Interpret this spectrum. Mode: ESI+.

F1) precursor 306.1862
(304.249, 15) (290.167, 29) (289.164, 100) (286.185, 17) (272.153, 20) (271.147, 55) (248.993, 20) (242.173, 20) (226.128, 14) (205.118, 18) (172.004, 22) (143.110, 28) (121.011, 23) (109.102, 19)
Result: Precursor loses H2O + NH3 to 271.147. Fragments with one fitting formula: 109.102 C8H13+. Formula: undetermined. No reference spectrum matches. RT = 237 s

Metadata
Species: Homo sapiens
Instrument: maXis
Study design: Skin swab extracts from human subjects, including lesions, were analysed by LC-MS/MS for untargeted metabolomics. Swabs were arranged on two plates, with blanks, pooled QCs, saline and lotion controls.
Preparation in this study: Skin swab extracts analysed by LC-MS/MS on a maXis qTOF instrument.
This injection: material: skin swab extract
Title: skin swabs
MassIVE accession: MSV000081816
